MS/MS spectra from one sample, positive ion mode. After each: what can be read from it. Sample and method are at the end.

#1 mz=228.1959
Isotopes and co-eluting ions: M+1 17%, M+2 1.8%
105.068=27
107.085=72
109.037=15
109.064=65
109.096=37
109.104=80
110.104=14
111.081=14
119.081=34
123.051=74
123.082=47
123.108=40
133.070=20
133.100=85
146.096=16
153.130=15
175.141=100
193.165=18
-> Best ion formula, uncertain: C13H26NO2+. This scan alone may not settle the call. Some main peaks are unassigned, so the spectrum may be mixed. RT = 2.8 min Collision energy 20.

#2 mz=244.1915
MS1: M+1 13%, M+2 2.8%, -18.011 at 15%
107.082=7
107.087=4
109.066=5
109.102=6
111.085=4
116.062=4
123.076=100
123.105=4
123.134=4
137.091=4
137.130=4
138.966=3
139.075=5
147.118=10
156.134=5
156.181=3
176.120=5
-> Best ion formula, uncertain: C13H26NO3+. This scan alone may not settle the call. Some main peaks are unassigned, so the spectrum may be mixed. RT = 2.9 min Collision energy 20.

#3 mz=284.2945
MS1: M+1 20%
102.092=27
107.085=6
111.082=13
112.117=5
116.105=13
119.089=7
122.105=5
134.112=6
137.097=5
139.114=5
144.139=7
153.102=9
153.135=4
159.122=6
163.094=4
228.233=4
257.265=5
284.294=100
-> The ion is C18H38NO+. RT = 3.0 min Collision energy 20.

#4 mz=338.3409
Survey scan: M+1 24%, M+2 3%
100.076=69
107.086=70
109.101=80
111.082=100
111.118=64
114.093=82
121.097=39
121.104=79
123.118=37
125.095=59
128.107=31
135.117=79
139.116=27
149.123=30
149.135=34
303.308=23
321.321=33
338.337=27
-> The ion is C22H44NO+. This scan alone may not settle the call. RT = 3.4 min Collision energy 20.

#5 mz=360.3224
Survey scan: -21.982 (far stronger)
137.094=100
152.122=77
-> Tentatively the lipid FA 22:1 amide (C22H43NO, [M+Na]+). Another ion of the same compound would help confirm this. RT = 3.4 min Collision energy 20.
Peak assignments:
- 137.094 C7H14NaO+

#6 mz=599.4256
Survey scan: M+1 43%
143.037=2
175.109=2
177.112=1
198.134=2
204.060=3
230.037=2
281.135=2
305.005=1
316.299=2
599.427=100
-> [M+Na]+ of C35H60O6; a weak lead is Daucosterol, CCC(CCC(C)C1CCC2C3CC=C4CC(OC5OC(CO)C(O)C(O)C5O)CCC4(C)C3CCC12C)C(C)C or something close to it. Another ion of the same compound would help confirm this. RT = 3.5 min Collision energy 20.
Peak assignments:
- 175.109 C10H16NaO+
- 281.135 C13H22NaO5+
- 599.427 precursor

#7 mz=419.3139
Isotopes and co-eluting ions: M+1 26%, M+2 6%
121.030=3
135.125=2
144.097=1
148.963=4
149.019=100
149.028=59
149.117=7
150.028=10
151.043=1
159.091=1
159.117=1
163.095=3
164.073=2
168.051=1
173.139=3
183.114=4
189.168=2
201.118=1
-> The ion is C26H43O4+. Some main peaks are unassigned, so the spectrum may be mixed. RT = 3.5 min Collision energy 20.

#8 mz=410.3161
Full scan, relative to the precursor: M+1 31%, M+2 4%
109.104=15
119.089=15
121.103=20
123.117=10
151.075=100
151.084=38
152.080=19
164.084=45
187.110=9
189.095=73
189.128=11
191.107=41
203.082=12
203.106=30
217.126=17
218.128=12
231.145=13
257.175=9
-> By mass alone: 123.117 C9H15+. RT = 3.6 min Collision energy 20.

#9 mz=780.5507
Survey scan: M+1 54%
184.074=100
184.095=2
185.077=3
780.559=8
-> Likely formula C44H78NO8P ([M+H]+, ion C44H79NO8P+). Class: Glycerophospholipids. RT = 3.8 min Collision energy 20.
Peak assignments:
- 184.074 C5H15NO4P+
- 780.559 precursor

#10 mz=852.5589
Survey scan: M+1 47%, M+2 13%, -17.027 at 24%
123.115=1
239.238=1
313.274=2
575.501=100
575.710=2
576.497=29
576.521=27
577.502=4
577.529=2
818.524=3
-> Best ion formula, uncertain: C43H83NO13P+. RT = 3.8 min Collision energy 20.
Peak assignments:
- 575.501 C37H67O4+
- 576.497 C36H66NO4+
- 576.521 C33H70NO6+

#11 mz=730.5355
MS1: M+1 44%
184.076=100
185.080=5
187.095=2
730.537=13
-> Likely formula C40H76NO8P ([M+H]+, ion C40H77NO8P+). Class: Glycerophospholipids. RT = 3.9 min Collision energy 20.
Peak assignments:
- 184.076 C12H10NO+
- 730.537 precursor

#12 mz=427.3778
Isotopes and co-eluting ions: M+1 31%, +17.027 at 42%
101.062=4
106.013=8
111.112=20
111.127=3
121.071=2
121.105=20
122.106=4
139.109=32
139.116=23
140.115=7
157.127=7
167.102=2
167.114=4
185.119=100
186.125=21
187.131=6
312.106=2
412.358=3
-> Best ion formula, uncertain: C26H51O4+. Another ion of the same compound would help confirm this. Some main peaks are unassigned, so the spectrum may be mixed. RT = 3.9 min Collision energy 20.

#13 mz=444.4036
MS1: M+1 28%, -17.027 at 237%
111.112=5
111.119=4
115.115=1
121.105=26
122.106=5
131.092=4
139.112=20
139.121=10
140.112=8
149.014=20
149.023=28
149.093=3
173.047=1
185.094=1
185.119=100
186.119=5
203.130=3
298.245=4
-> The ion is C26H54NO4+. This scan alone may not settle the call. RT = 3.9 min Collision energy 20.

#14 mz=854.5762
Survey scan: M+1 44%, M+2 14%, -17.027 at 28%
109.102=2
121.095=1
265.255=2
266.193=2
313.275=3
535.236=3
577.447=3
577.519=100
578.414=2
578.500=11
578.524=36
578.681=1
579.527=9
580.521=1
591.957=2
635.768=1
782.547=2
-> Best ion formula, uncertain: C43H85NO13P+. Class: Glycerophospholipids. RT = 4.1 min Collision energy 20.
Peak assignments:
- 577.519 C37H69O4+
- 578.500 C32H68NO7+

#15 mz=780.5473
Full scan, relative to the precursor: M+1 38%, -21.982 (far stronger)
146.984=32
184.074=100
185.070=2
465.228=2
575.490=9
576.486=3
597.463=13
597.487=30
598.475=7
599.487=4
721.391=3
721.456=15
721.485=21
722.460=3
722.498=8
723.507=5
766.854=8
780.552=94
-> Best ion formula, uncertain: C42H80NNaO8P+. Class: Glycerophospholipids. RT = 4.2 min Collision energy 20.
Peak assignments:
- 146.984 C4H4O4P+
- 780.552 precursor

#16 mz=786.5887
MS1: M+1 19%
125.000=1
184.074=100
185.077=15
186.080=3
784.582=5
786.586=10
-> Likely the lipid PC 36:3 (C44H82NO8P, [M+H]+). What was isolated is the M+2 isotope of that ion. RT = 4.3 min Collision energy 20.

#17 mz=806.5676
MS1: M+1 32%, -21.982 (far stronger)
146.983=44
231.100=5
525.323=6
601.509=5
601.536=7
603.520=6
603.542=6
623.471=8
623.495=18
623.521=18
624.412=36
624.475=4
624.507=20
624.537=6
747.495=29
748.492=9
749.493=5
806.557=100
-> Likely the lipid PC 36:3 (C44H82NO8P, [M+Na]+). Another ion of the same compound would help confirm this. RT = 4.3 min Collision energy 20.
Peak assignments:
- 146.983 C4H4O4P+
- 747.495 C41H73NaO8P+
- 748.492 C40H72NNaO8P+
- 749.493 C40H73NNaO8P+•

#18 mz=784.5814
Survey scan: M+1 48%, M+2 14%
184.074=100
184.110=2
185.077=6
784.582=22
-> Likely formula C44H82NO8P ([M+H]+, ion C44H83NO8P+). Class: Glycerophospholipids. RT = 4.3 min Collision energy 20.
Peak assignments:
- 184.074 C5H15NO4P+
- 784.582 precursor

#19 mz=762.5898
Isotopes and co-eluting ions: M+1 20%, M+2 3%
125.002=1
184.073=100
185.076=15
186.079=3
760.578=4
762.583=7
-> Likely the lipid PC 34:1 (C42H82NO8P, [M+H]+). What was isolated is the M+2 isotope of that ion. RT = 4.5 min Collision energy 20.

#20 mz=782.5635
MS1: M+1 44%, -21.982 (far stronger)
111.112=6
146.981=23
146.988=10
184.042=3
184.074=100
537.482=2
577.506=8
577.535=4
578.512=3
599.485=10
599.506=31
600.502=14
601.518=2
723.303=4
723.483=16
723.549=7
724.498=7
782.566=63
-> Best ion formula, uncertain: C42H82NNaO8P+. Class: Glycerophospholipids. RT = 4.5 min Collision energy 20.
Peak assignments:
- 146.981 C2H5NaO4P+
- 599.506 C39H67O4+
- 782.566 precursor

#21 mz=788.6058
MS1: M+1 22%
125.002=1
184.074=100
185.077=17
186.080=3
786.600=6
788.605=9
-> The ion is C44H85NO8P+. Class: Glycerophospholipids. What was isolated is the M+2 isotope of that ion. RT = 4.6 min Collision energy 20.

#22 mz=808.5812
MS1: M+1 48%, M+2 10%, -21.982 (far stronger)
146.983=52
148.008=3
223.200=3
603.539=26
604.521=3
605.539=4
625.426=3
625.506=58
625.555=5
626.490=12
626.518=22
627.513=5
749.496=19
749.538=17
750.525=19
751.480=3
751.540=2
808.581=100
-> Best ion formula, uncertain: C44H84NNaO8P+. Class: Glycerophospholipids. RT = 4.6 min Collision energy 20.
Peak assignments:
- 146.983 C2H5NaO4P+
- 625.426 C35H62O7P+
- 749.538 C41H77NNaO7P+•
- 808.581 precursor

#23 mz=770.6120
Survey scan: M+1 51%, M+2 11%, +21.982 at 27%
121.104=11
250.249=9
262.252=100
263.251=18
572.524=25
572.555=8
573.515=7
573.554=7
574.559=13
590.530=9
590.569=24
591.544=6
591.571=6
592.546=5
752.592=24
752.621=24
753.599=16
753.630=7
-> Likely the lipid HexCer 38:2;O3 (C44H83NO9, [M+H]+). RT = 4.7 min Collision energy 20.
Peak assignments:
- 262.252 C18H32N+
- 572.524 C34H70NO5+
- 574.559 C38H72NO2+
- 590.530 C41H68NO+
- 590.569 C42H72N+
- 592.546 C41H70NO+

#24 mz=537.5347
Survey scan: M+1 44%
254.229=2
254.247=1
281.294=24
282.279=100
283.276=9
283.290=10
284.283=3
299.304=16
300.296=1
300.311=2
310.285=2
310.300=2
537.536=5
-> [M+H]+ of C34H68N2O2; a weak lead is N-[2-(hexadecanoylamino)ethyl]hexadecanamide, CCCCCCCCCCCCCCCC(=O)NCCNC(=O)CCCCCCCCCCCCCCC or something close to it. Class: Fatty Acyls. RT = 4.8 min Collision energy 20.
Chance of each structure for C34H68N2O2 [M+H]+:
- N-[2-(hexadecanoylamino)ethyl]hexadecanamide, CCCCCCCCCCCCCCCC(=O)NCCNC(=O)CCCCCCCCCCCCCCC (68%)
- something else (32%)
Peak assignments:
- 281.294 C18H37N2+
- 282.279 C18H36NO+
- 283.276 C17H35N2O+
- 299.304 C18H39N2O+
- 537.536 precursor

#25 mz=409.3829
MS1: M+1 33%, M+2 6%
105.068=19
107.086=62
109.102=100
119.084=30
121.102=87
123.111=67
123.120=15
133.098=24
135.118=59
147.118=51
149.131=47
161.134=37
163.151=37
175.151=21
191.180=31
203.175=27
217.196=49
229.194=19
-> The ion is C30H49+. This scan alone may not settle the call. RT = 4.9 min Collision energy 20.
Peak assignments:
- 107.086 C8H11+
- 109.102 C8H13+
- 121.102 C9H13+
- 135.118 C10H15+
- 147.118 C11H15+
- 191.180 C14H23+
- 217.196 C16H25+
- 229.194 C17H25+

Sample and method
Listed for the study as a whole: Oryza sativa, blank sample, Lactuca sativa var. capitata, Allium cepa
Instrument: Waters Xevo G2 Q-Tof
This injection: cultivar: Kasalath; biomaterial provider: NARO Genebank; bio material: MAFF:JP205306; tissue: caryopsis; organism: Oryza sativa
Project: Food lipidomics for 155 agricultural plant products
